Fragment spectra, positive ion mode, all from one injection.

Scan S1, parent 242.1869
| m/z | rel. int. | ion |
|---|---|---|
| 225.1600 | 100 | C12H21N2O2+ loss of NH3 |
| 242.1866 | 88 | C12H24N3O2+ (precursor) |
| 177.9561 | 41 |  |
| 197.1651 | 22 | C11H21N2O+ loss of CH3NO |
| 141.1024 | 16 | C7H13N2O+ loss of C5H11NO |
| 84.0810 | 15 | C5H10N+ loss of C7H14N2O2 |
| 118.9428 | 12 |  |
| 86.0967 | 10 | C5H12N+ loss of C7H12N2O2 |
| 200.9716 | 7 |  |
| 195.9667 | 7 |  |
| 112.0757 | 6 | C6H10NO+ loss of C6H14N2O |
| 169.0973 | 6 | C8H13N2O2+ loss of C4H11N |
| 90.9479 | 5 |  |
| 85.0399 | 4 | C3H5N2O+ loss of C9H19NO |
Annotation?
C12H24N3O2+; most likely C12H23N3O2 as [M+H]+. No structure assigned. Estimated probability 0.71. Elutes at 1.1 min.
Ranked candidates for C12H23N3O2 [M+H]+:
- 3-(4-aminobutyl)-6-(2-methylpropyl)piperazine-2,5-dione, CC(C)CC1NC(=O)C(CCCCN)NC1=O (0.40)
- 3-(4-aminobutyl)-6-[(2S)-butan-2-yl]piperazine-2,5-dione, CCC(C)C1NC(=O)C(CCCCN)NC1=O (in silico) (0.10)
- not listed (0.50)

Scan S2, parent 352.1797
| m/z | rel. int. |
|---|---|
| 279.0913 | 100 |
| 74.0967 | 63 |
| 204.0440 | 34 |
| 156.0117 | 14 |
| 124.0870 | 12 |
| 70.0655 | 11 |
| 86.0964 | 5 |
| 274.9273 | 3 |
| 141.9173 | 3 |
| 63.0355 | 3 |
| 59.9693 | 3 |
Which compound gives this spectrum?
No confident formula. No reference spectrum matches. Elutes at 4.0 min.

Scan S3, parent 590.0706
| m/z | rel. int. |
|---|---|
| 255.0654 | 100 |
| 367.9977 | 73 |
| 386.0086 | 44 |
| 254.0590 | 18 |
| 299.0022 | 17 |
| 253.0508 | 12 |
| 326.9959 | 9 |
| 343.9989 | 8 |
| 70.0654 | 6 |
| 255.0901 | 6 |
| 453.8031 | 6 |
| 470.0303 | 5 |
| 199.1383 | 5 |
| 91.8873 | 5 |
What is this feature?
No confident formula. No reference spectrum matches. Elutes at 4.9 min.

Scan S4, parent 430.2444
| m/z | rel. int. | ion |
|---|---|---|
| 216.1232 | 100 | C10H18NO4+ |
| 430.2434 | 30 | C21H36NO8+ (precursor) |
| 159.0655 | 23 | C7H11O4+ (*CCOC(=O)CCC(=O)OC) |
| 123.1168 | 23 | C9H15+ |
| 81.0701 | 10 | C6H9+ |
| 115.0391 | 9 | C5H7O3+ (*C(=O)CCC(=O)OC) |
| 84.0810 | 8 | C5H10N+ tetrahydropyridinium (piperidine type) |
| 102.0915 | 7 | C5H12NO+ |
| 176.0921 | 5 | C7H14NO4+ |
| 242.1397 | 5 | C12H20NO4+ loss of C9H16O4 |
| 99.0441 | 4 | C5H7O2+ |
| 216.1444 | 4 |  |
| 70.0654 | 4 |  |
| 408.4034 | 2 |  |
Annotation?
Likely COC(=O)CCC(=O)OCCN1C(C)(C)CC(OC(=O)CCC(=O)OC)CC1(C)C (C21H35NO8, [M+H]+). Class: Carboxylic acids and derivatives. Estimated probability 0.77. Elutes at 4.4 min.
Ranked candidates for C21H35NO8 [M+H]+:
- COC(=O)CCC(=O)OCCN1C(C)(C)CC(OC(=O)CCC(=O)OC)CC1(C)C (0.77)
- not listed (0.23)

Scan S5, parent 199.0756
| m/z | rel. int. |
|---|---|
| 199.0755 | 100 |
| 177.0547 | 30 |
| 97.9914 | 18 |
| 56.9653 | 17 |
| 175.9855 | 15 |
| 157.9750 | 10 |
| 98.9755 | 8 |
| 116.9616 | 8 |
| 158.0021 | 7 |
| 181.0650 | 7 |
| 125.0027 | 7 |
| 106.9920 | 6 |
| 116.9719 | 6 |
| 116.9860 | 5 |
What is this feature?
Ion formula probably C13H11O2+. Possibly formed in the source. Elutes at 5.4 min.

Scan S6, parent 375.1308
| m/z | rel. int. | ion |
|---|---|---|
| 375.1300 | 100 | C17H19N4O6+ (precursor) |
| 256.1079 | 64 | C14H14N3O2+ loss of C3H5NO4 |
| 332.1247 | 23 | C16H18N3O5+ loss of HNCO |
| 239.0815 | 19 | C14H11N2O2+ loss of C3H8N2O4 |
| 229.0981 | 13 | C13H13N2O2+ loss of C4H6N2O4 |
| 315.0132 | 8 |  |
| 257.0915 | 7 | C14H13N2O3+ loss of C3H6N2O3 |
| 299.1136 | 6 | C15H15N4O3+ loss of C2H4O3 |
| 268.1092 | 6 | C15H14N3O2+ loss of C2H5NO4 |
| 183.0913 | 6 | C12H11N2+ loss of C5H8N2O6 |
| 287.1030 | 4 | C15H15N2O4+ loss of C2H4N2O2 |
| 213.1023 | 3 | C13H13N2O+ loss of C4H6N2O5 |
| 296.1027 | 3 | C16H14N3O3+ loss of CH5NO3 |
| 279.0775 | 2 |  |
Annotation?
Ion formula probably C17H19N4O6+. Estimated probability 0.79. Elutes at 6.4 min.

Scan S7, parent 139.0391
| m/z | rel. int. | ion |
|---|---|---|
| 111.0441 | 100 | C6H7O2+ loss of CO |
| 139.0391 | 20 | C7H7O3+ (precursor) |
| 93.0336 | 15 | C6H5O+ loss of CH2O2 |
| 65.0390 | 11 | C5H5+ loss of C2H2O3 |
| 56.9653 | 8 |  |
What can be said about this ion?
Tentatively 3,4-Dihydroxybenzaldehyde, O=Cc1ccc(O)c(O)c1 or a related isomer (C7H6O3, [M+H]+). Estimated probability 0.53. Elutes at 2.5 min.
Ranked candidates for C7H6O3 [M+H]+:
- 3,4-Dihydroxybenzaldehyde, O=Cc1ccc(O)c(O)c1 (0.35)
- 2,5-Dihydroxybenzaldehyde, O=Cc1cc(O)ccc1O (0.06)
- 2,3-Dihydroxybenzaldehyde, O=Cc1cccc(O)c1O (0.06)
- not listed (0.53)

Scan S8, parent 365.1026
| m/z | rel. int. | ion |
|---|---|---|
| 107.0492 | 100 | C7H7O+ |
| 243.0654 | 77 | C14H11O4+ loss of C7H6O2 |
| 225.0548 | 76 | C14H9O3+ loss of C7H8O3 |
| 231.0654 | 55 | C13H11O4+ loss of C8H6O2 |
| 123.0441 | 44 | C7H7O2+ |
| 197.0598 | 24 | C13H9O2+ loss of C8H8O4 |
| 215.0708 | 15 | C13H11O3+ loss of C8H6O3 |
| 213.0547 | 15 | C13H9O3+ loss of C8H8O3 |
| 337.1073 | 13 | C20H17O5+ loss of CO |
| 95.0493 | 11 | C6H7O+ |
| 230.0561 | 10 |  |
| 229.0500 | 9 | C13H9O4+ loss of C8H8O2 |
| 121.0649 | 8 | C8H9O+ |
| 185.0596 | 4 | C12H9O2+ loss of C9H8O4 |
Best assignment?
Ion formula probably C21H17O6+. Estimated probability 0.76. Elutes at 6.4 min.
Ranked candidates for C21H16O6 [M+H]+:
- O=C1c2cc(O)cc(O)c2C(c2cc(O)cc(O)c2)C1c1ccc(O)cc1 (0.11)
- O=C1c2cc(O)cc(O)c2C(c2ccc(O)cc2)C1c1cc(O)cc(O)c1 (0.07)
- Gnetal, O=Cc1cc(O)c2c(c1)OC(c1ccc(O)cc1)C2c1cc(O)cc(O)c1 (0.06)
- not listed (0.76)

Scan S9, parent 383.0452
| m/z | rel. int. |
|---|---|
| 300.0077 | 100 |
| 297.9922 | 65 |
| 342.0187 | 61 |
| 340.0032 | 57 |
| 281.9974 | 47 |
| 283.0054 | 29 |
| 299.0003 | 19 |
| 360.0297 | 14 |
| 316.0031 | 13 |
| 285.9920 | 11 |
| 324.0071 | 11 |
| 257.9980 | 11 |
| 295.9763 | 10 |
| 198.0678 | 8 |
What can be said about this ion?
Formula candidates: C17H11N4O5S+ (93% of fragment height); C11H12N4NaO10+ (88% of fragment height). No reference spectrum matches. Elutes at 7.2 min.

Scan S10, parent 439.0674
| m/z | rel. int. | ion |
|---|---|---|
| 163.0391 | 100 | C9H7O3+ |
| 165.0184 | 31 | C8H5O4+ |
| 379.0458 | 25 | C20H11O8+ loss of C2H4O2 |
| 421.0551 | 16 | C22H13O9+ loss of H2O |
| 183.0285 | 16 | C8H7O5+ |
| 275.0544 | 14 | C14H11O6+ loss of C8H4O4 |
| 153.0188 | 11 | C7H5O4+ |
| 297.0401 | 9 | C16H9O6+ loss of C6H6O4 |
| 145.0287 | 9 | C9H5O2+ |
| 137.0234 | 9 | C7H5O3+ |
| 351.0499 | 8 | C19H11O7+ loss of C3H4O3 |
| 323.0562 | 6 | C18H11O6+ loss of C4H4O4 |
| 135.0441 | 5 | C8H7O2+ |
| 337.0367 | 4 |  |
What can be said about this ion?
C22H15O10+; most likely C22H14O10 as [M+H]+. No structure assigned. Estimated probability 0.78. Elutes at 5.8 min.

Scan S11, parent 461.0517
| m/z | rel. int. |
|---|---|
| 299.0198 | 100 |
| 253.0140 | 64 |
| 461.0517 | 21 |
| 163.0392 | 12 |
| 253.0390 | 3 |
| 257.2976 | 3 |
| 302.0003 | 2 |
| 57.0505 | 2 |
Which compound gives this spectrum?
Formula candidates: C18H19Cl2N2O8+ (89% of fragment height). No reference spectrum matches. Elutes at 5.7 min.

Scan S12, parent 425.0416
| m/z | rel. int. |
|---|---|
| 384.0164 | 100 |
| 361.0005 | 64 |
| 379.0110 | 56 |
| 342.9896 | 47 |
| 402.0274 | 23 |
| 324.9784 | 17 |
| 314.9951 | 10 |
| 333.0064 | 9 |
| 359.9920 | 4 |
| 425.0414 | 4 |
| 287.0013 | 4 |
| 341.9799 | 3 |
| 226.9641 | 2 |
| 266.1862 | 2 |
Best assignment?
Formula candidates: C18H14N2NaO7S+ (84% of fragment height). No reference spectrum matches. Elutes at 6.9 min.

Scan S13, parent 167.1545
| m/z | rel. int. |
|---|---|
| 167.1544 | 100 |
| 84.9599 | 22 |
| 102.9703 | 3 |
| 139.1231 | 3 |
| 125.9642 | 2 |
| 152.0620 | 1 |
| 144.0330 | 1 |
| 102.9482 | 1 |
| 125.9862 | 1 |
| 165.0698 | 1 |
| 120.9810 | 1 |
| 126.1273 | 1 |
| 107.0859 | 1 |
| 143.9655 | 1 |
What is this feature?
Ion formula probably C10H19N2+. The call may need more than this one scan. Elutes at 6.8 min.

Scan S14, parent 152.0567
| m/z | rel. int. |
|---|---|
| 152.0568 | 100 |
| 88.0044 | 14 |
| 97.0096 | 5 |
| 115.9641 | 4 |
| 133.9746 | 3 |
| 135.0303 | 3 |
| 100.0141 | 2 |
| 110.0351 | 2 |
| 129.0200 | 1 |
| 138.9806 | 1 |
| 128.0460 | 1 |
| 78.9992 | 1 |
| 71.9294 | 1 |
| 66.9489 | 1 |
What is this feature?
Composition C5H6N5O+; not identified further. Elutes at 1.1 min.

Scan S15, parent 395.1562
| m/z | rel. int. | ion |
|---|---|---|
| 335.1234 | 100 | C16H19N2O6+ loss of CH4N2O |
| 378.1302 | 97 | C17H20N3O7+ loss of NH3 |
| 147.0918 | 69 | C9H11N2+ |
| 291.1337 | 66 | C15H19N2O4+ loss of C2H4N2O3 |
| 175.0869 | 51 | C10H11N2O+ |
| 117.1385 | 49 | C6H17N2+ |
| 352.1501 | 43 | C16H22N3O6+ loss of HNCO |
| 100.1122 | 42 | C6H14N+ |
| 159.0916 | 40 | C10H11N2+ |
| 173.1076 | 33 | C11H13N2+ |
| 219.0770 | 25 | C11H11N2O3+ loss of C6H12N2O4 |
| 217.0972 | 22 | C12H13N2O2+ loss of C5H10N2O5 |
| 247.1445 | 20 | C14H19N2O2+ loss of C3H4N2O5 |
| 189.1020 | 16 | C11H13N2O+ |
What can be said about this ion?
C17H23N4O7+; most likely C17H22N4O7 as [M+H]+. No structure assigned. Estimated probability 0.89. Elutes at 4.0 min.
Ranked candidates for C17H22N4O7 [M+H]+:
- Cc1cc2nc(C(=O)NC(N)=O)c(=O)n(CC(O)C(O)C(O)CO)c2cc1C (in silico) (0.11)
- not listed (0.89)

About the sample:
Sample origin: Akkermansia muciniphila
MS platform: Q Exactive
Study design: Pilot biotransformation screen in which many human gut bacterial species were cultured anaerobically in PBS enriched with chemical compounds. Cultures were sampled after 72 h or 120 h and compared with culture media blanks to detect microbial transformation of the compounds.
Medium: PBS 1x enriched with chemical compounds
Time: 120 h
Method: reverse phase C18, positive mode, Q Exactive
Setting: anaerobic
Extract: methanol-water 1:1
Material: bacterial culture
Study: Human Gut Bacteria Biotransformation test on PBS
